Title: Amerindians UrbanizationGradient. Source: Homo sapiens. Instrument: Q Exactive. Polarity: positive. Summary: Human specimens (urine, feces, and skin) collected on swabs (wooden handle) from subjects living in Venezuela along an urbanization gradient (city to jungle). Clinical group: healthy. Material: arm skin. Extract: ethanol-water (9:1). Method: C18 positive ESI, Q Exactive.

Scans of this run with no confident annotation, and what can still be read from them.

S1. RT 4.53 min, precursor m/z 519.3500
strong (>30%): 97.1013 [C7H13+] 107.0857 [C8H11+] 125.0963 143.1068 [C8H15O2+] 217.1434 [C11H21O4+] 359.2438 [C19H35O6+]
medium (5-30%): 55.0548 [C4H7+] 81.0700 [C6H9+] 83.0858 [C6H11+] 99.0443 [C5H7O2+]
What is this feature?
Tentative composition C27H51O9+.

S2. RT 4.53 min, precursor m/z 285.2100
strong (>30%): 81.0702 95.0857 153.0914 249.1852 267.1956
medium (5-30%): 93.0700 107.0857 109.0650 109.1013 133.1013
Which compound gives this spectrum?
Low-mass fragments fit 109.1013 C8H13+, 107.0857 C8H11+, 95.0857 C7H11+, 93.0700 C7H9+, 81.0702 C6H9+.

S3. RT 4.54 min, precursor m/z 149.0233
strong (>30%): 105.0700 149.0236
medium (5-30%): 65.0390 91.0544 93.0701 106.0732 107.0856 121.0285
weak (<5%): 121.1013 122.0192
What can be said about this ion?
Ion formula C8H5O3+; adduct and structure open.

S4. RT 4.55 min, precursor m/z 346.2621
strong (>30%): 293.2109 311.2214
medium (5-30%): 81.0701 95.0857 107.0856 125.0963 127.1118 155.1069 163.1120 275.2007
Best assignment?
Low-mass fragments fit 107.0856 C8H11+, 95.0857 C7H11+, 81.0701 C6H9+.

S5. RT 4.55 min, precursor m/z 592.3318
strong (>30%): 125.0963 189.1124 [C9H17O4+] 227.1282 [C12H19O4+]
medium (5-30%): 83.0858 [C6H11+] 97.1013 [C7H13+] 175.0968 [C8H15O4+] 213.1125 [C11H17O4+] 245.1385 [C12H21O5+] 387.2018 [C19H31O8+] 399.2382 [C21H35O7+]
What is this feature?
Tentative composition C28H50NO12+.

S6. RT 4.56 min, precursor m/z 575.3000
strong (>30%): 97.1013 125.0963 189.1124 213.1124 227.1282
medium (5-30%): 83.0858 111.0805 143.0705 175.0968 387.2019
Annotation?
Low-mass fragments fit 143.0705 C7H11O3+, 97.1013 C7H13+, 83.0858 C6H11+.

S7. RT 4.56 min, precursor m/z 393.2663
strong (>30%): 93.0700 [C7H9+] 95.0855 [C7H11+] 99.0442 [C5H7O2+] 107.0857 [C8H11+] 109.1014 [C8H13+] 121.1010 125.0961 149.0236 [C8H5O3+] 150.0269 393.2630 [C23H37O5+ precursor]
Which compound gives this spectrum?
Tentative composition C23H37O5+.

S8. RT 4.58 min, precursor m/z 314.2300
strong (>30%): 69.0703 [C5H9+] 81.0702 [C6H9+] 95.0856 [C7H11+] 111.1170 [C8H15+] 121.1014 125.0599 [C7H9O2+] 165.0913 [C10H13O2+] 183.1019 [C10H15O3+] 195.1019 279.1955 [C17H27O3+ (H2O + NH3 lost)]
Best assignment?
Tentative composition C17H32NO4+.

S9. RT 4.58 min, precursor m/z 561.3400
strong (>30%): 83.0857 [C6H11+] 97.1014 [C7H13+] 125.0962 175.0968 [C8H15O4+] 189.1122 [C9H17O4+] 213.1123 [C11H17O4+] 227.1282 [C12H19O4+] 355.2119 [C19H31O6+] 561.3414 [C30H50NaO8+ precursor]
medium (5-30%): 111.0805 [C7H11O+]
Best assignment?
Tentative composition C30H50NaO8+. This ion alone may not settle the call.

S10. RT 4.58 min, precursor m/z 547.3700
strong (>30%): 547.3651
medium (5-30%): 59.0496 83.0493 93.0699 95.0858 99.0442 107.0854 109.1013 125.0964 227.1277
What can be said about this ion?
Low-mass fragments fit 109.1013 C8H13+, 107.0854 C8H11+, 99.0442 C5H7O2+, 95.0858 C7H11+, 93.0699 C7H9+, 83.0493 C5H7O+, 59.0496 C3H7O+.

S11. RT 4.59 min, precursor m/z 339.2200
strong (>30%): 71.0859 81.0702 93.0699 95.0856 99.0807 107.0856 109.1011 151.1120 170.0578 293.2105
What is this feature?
Low-mass fragments fit 151.1120 C10H15O+, 109.1011 C8H13+, 107.0856 C8H11+, 99.0807 C6H11O+, 95.0856 C7H11+, 93.0699 C7H9+, 81.0702 C6H9+, 71.0859 C5H11+.

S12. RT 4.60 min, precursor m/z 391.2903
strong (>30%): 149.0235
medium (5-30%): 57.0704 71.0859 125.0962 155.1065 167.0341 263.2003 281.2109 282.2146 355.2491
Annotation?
Low-mass fragments fit 71.0859 C5H11+, 57.0704 C4H9+.

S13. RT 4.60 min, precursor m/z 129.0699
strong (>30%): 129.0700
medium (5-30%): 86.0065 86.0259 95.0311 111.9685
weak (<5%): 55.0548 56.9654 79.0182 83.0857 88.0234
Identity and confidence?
Tentative composition C10H9+.

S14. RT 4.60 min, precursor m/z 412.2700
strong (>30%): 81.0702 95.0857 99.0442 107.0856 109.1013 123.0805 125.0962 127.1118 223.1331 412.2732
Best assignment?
Candidate ion formulas, none certain: C22H38NO6+ (score 0.82, explains 100%). Under C22H38NO6+: peaks explained: 223.1331 C13H19O3+, 127.1118 C8H15O+, 109.1013 C8H13+, 107.0856 C8H11+, 99.0442 C5H7O2+, 95.0857 C7H11+, 81.0702 C6H9+. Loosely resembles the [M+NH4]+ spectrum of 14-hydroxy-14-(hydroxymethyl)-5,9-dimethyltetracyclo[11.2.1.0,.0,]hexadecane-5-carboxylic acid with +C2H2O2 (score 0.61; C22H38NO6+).

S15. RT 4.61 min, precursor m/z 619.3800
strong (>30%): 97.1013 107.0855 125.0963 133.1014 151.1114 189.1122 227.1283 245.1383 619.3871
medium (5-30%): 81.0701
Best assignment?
Low-mass fragments fit 107.0855 C8H11+, 97.1013 C7H13+, 81.0701 C6H9+. Candidate ion formulas, none certain: C30H55N2O11+ (score 0.14, explains 100%).

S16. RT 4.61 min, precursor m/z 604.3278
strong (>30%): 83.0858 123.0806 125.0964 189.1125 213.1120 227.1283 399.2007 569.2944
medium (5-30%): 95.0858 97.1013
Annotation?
Low-mass fragments fit 97.1013 C7H13+, 95.0858 C7H11+, 83.0858 C6H11+. Candidate ion formulas, none certain: C31H51NNaO7S+ (score 0.09, explains 100%).

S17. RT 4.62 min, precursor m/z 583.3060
strong (>30%): 583.3067 [C28H48NaO11+ precursor]
medium (5-30%): 55.0546 [C4H7+] 83.0855 [C6H11+] 97.1013 [C7H13+] 107.0851 [C8H11+] 123.0415 [C5H8NaO2+] 125.0962 211.0950 [C9H16NaO4+] 227.1280 [C12H19O4+] 395.2056
Identity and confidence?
Tentative composition C28H48NaO11+.

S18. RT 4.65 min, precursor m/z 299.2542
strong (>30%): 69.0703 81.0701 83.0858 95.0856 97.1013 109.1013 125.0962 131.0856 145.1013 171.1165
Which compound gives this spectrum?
Low-mass fragments fit 97.1013 C7H13+, 95.0856 C7H11+, 83.0858 C6H11+, 81.0701 C6H9+, 69.0703 C5H9+.

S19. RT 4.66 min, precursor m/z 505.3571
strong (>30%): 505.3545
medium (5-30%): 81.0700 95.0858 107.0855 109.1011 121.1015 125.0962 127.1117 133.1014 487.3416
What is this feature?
Low-mass fragments fit 109.1011 C8H13+, 107.0855 C8H11+, 95.0858 C7H11+, 81.0700 C6H9+. Candidate ion formulas, none certain: C28H49N4O2S+ (score 0.13, explains 90%).

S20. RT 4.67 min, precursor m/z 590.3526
strong (>30%): 81.0701 [C6H9+] 95.0855 [C7H11+] 97.1013 [C7H13+] 123.0805 125.0963 189.1123 [C9H17O4+] 227.1282 [C12H19O4+] 245.1385 [C12H21O5+] 369.2272 [C20H33O6+] 413.2179 [C21H33O8+]
Best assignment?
Tentative composition C29H52NO11+.

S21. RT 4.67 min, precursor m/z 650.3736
strong (>30%): 97.1013 [C7H13+] 125.0963 189.1123 [C9H17O4+] 227.1281 [C12H19O4+]
medium (5-30%): 109.1013 [C8H13+] 173.1179 [C9H17O3+] 245.1377 [C12H21O5+] 415.2315 [C21H35O8+] 427.2321 [C22H35O8+] 445.2441 [C22H37O9+]
Identity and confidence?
Tentative composition C31H56NO13+.

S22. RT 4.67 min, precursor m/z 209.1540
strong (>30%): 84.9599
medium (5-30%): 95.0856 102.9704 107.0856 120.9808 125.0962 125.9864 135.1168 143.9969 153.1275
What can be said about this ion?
Ion formula C13H21O2+; adduct and structure open. A better scan would help confirm this. Much of the strong signal is not assigned to this ion.

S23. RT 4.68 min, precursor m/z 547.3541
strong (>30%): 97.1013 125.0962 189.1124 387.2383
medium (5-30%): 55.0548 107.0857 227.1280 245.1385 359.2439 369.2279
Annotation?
Low-mass fragments fit 107.0857 C8H11+, 97.1013 C7H13+, 55.0548 C4H7+.

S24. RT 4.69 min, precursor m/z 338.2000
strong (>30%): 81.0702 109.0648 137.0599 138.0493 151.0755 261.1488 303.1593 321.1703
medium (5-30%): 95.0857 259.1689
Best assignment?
Low-mass fragments fit 95.0857 C7H11+, 81.0702 C6H9+.

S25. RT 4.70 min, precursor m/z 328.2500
strong (>30%): 81.0701 [C6H9+] 93.0700 [C7H9+] 95.0856 [C7H11+] 98.9842 99.0441 [C5H7O2+] 107.0857 [C8H11+] 183.1020 [C10H15O3+] 275.2001 [C18H27O2+ (2 H2O + NH3 lost)] 293.2099 [C18H29O3+ (H2O + NH3 lost)] 299.1639
Identity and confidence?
Ion C18H34NO4+, likely [M+NH4]+ of C18H30O4; structure open. A better scan would help confirm this.

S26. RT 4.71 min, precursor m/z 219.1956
strong (>30%): 57.0704 [C4H9+] 71.0859 [C5H11+] 89.0599 107.0703 [C4H11O3+]
medium (5-30%): 56.9653 81.0701 [C6H9+] 91.0543 159.1171 177.1040 186.1090
Annotation?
Ion C12H27O3+, likely [M+H]+ of C12H26O3; structure open.
Ranked candidates for C12H26O3 [M+H]+: 2-(2-octoxyethoxy)ethanol, CCCCCCCCOCCOCCO (0.10) | none of these (0.90)

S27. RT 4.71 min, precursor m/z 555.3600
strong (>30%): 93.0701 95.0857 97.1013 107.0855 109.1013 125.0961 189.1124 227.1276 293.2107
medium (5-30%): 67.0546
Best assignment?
Low-mass fragments fit 109.1013 C8H13+, 107.0855 C8H11+, 97.1013 C7H13+, 95.0857 C7H11+, 93.0701 C7H9+, 67.0546 C5H7+. Candidate ion formulas, none certain: C34H52O4P+ (score 0.25, explains 96%).

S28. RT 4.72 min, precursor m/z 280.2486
strong (>30%): 57.0704 [C4H9+] 71.0859 [C5H11+] 89.0599 151.0967 [C6H15O4+]
medium (5-30%): 67.0546 [C5H7+] 81.0701 [C6H9+] 95.0856 [C7H11+] 109.1013 [C8H13+] 133.0860 263.2218 [C14H31O4+ (NH3 lost)]
Which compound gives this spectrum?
[M+NH4]+ of C14H30O4; best candidate, uncertain: 2-[2-(2-octoxyethoxy)ethoxy]ethanol, CCCCCCCCOCCOCCOCCO. Likely class: Organooxygen compounds.
Ranked candidates for C14H30O4 [M+NH4]+: 2-[2-(2-octoxyethoxy)ethoxy]ethanol, CCCCCCCCOCCOCCOCCO (0.58) | 2-[2-[2-(2-ethylhexoxy)ethoxy]ethoxy]ethanol, CCCCC(CC)COCCOCCOCCO (0.04) | none of these (0.38)

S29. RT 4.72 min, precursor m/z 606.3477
strong (>30%): 97.1013 [C7H13+] 125.0962 189.1123 [C9H17O4+] 213.1124 [C11H17O4+] 227.1281 [C12H19O4+] 383.2069 [C20H31O7+] 401.2173 [C20H33O8+]
medium (5-30%): 83.0857 [C6H11+] 175.0967 [C8H15O4+] 415.2332 [C21H35O8+]
Which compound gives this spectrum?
Tentative composition C29H52NO12+.

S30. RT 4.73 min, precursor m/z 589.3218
strong (>30%): 83.0858 [C6H11+] 97.1013 [C7H13+] 125.0962 189.1123 [C9H17O4+] 213.1124 [C11H17O4+] 227.1281 [C12H19O4+] 401.2173 [C20H33O8+]
medium (5-30%): 153.0911 [C9H13O2+] 175.0968 [C8H15O4+] 383.2068 [C20H31O7+]
Best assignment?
Tentative composition C29H49O12+.

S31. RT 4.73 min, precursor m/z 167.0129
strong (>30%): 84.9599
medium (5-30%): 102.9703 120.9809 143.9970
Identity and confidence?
Likely inorganic or metal-containing ion.

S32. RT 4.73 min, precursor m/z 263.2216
strong (>30%): 57.0704 [C4H9+ (*CCCC)] 71.0859 [C5H11+ (*CCCCC)] 89.0598
medium (5-30%): 107.0703 [C4H11O3+ (*OCCOCCO)] 129.0699 133.0860 151.0967 [C6H15O4+ (*OCCOCCOCCO)]
weak (<5%): 91.0543 [C7H7+]
What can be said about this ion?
[M+H]+ of C14H30O4, probably 2-[2-(2-octoxyethoxy)ethoxy]ethanol, CCCCCCCCOCCOCCOCCO. Likely class: Organooxygen compounds.
Ranked candidates for C14H30O4 [M+H]+: 2-[2-(2-octoxyethoxy)ethoxy]ethanol, CCCCCCCCOCCOCCOCCO (0.71) | 2-[2-[2-(2-ethylhexoxy)ethoxy]ethoxy]ethanol, CCCCC(CC)COCCOCCOCCO (0.04) | none of these (0.25)

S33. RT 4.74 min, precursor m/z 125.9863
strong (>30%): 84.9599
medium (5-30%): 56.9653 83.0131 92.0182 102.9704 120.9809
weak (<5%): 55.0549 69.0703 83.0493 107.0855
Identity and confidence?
Likely calcium adduct ion: CaC3H4NO2+.

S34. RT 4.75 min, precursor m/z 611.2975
strong (>30%): 611.3023 [C38H43O7+ precursor]
medium (5-30%): 93.0701 [C7H9+] 95.0856 [C7H11+] 97.1015 [C7H13+] 107.0857 [C8H11+] 125.0960 211.0947 227.1277 [C12H19O4+] 245.0700 455.1951
Identity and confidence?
Tentative composition C38H43O7+. A better scan would help confirm this.
Ranked candidates for C38H42O7 [M+H]+: Blepharocalyxin C, Oc1ccc(C=CC(CC(O)CCc2ccc(O)cc2)C2C(O)CC(CCc3ccc(O)cc3)OC2c2ccc(O)cc2)cc1 (0.07) | Oc1ccc(C=CC(C(O)CCCc2ccc(O)cc2)C2C(O)CC(CCc3ccc(O)cc3)OC2c2ccc(O)cc2)cc1 (0.03) | none of these (0.90)
